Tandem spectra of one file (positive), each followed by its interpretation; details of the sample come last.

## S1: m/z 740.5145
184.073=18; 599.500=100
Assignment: Losses from the precursor: C2H8NO4P to 599.500. Ion formula probably C41H75NO8P+. A better scan would help confirm this. Retention time: 372 s.

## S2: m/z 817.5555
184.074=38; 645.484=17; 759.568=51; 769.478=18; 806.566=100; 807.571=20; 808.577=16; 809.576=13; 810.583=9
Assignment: Ion formula probably C45H80NNaO8P+. The selected precursor is its M+1 isotope peak. Retention time: 374 s.

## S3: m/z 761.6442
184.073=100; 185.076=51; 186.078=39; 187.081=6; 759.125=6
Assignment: C43H90N2O6P+; most likely C43H89N2O6P as [M+H]+. No structure assigned. (p = 0.87). Retention time: 381 s.

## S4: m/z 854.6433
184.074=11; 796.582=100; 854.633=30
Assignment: Ion formula probably C52H88NO8+. This ion alone may not settle the call. Retention time: 395 s.

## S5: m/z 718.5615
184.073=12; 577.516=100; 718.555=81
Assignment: Ion formula probably C40H79NO7P+. The selected precursor is its M+2 isotope peak. Retention time: 411 s.

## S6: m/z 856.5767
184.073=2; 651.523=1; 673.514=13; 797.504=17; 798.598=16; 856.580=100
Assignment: The ion is C48H84NNaO8P+. Retention time: 414 s.

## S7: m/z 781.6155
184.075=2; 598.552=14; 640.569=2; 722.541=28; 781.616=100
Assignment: The ion is C43H87N2NaO6P+. Retention time: 439 s.

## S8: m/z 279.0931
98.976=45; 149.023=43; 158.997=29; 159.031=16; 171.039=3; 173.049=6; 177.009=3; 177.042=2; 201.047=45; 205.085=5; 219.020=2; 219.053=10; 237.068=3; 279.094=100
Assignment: Losses from the precursor: C6H6 to 201.047. [M+H]+ of C18H15OP: Triphenylphosphine oxide, O=P(c1ccccc1)(c1ccccc1)c1ccccc1, or an isomer much like it. Retention time: 465 s.

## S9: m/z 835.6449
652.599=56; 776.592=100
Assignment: A weak lead: SM 42:3;O2, C47H91N2O6P, [M+Na]+. The selected precursor is its M+2 isotope peak. (p = 0.62). Retention time: 466 s.

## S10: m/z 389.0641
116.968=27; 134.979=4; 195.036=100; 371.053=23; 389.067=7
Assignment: The ion at 195.036 would be the monomer if this is a proton-bound dimer. Retention time: 476 s.

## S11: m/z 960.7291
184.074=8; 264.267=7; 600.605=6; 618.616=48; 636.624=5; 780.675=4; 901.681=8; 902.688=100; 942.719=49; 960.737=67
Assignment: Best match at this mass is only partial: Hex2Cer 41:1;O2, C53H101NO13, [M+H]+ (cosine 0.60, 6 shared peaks). Retention time: 477 s.

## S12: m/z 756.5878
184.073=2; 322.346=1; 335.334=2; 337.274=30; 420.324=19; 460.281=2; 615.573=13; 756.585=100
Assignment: Losses from the precursor: C2H8NO4P to 615.573. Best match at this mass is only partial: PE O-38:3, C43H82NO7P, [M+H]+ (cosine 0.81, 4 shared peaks). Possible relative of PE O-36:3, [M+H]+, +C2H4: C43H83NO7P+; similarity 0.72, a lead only. Retention time: 478 s.

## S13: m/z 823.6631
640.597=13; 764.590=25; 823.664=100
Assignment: Lipid SM 41:1;O2 (C46H93N2O6P, [M+Na]+); chains and positions are not fixed. (p = 0.95). Retention time: 489 s.

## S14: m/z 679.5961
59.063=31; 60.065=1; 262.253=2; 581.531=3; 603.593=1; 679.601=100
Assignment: Ion formula probably C41H79N2O5+. This ion alone may not settle the call. Retention time: 491 s.

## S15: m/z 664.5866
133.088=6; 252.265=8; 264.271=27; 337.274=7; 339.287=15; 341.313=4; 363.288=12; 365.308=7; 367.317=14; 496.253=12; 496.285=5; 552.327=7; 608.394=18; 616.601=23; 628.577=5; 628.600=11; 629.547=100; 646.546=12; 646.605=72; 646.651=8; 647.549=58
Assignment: Ion formula probably C41H78NO5+. A better scan would help confirm this. Retention time: 499 s.

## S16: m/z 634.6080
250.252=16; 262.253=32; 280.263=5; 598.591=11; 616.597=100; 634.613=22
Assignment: Losses from the precursor: 2 H2O to 598.591. The ion is C41H80NO3+. A better scan would help confirm this. Retention time: 502 s.

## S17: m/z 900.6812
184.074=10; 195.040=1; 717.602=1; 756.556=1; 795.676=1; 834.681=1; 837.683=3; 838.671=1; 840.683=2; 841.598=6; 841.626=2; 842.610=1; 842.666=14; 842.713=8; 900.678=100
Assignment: Ion formula probably C52H96NNaO7P+. A better scan would help confirm this. Retention time: 502 s.

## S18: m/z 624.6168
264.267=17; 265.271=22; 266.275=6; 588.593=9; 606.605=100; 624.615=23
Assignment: The ion is C40H80NO3+. The selected precursor is its M+2 isotope peak. Retention time: 511 s.

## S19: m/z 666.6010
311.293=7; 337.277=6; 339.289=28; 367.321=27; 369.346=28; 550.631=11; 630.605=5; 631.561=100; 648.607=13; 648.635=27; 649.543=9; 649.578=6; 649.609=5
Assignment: Ion formula probably C41H80NO5+. A better scan would help confirm this. Retention time: 517 s.

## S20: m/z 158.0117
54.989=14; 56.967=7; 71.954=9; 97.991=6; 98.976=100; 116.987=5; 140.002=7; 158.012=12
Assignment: Reads as inorganic or metal-containing ion. (p = 0.80). Retention time: 524 s.

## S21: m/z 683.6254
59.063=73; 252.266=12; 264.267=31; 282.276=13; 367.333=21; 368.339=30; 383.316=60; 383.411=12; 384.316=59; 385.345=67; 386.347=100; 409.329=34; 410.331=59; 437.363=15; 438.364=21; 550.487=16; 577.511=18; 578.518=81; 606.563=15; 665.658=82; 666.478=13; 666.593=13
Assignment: No confident match or formula. Retention time: 538 s.

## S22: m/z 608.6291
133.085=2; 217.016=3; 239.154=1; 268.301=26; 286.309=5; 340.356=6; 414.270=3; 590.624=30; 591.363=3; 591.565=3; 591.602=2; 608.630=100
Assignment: Losses from the precursor: H2O to 590.624. Ranked ion formulas (unconfirmed): C40H82NO2+ 0.66. Retention time: 542 s.

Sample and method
Source: Homo sapiens
Method: positive mode QTOF
Material: fasted plasma
Clinical group: healthy control
Study: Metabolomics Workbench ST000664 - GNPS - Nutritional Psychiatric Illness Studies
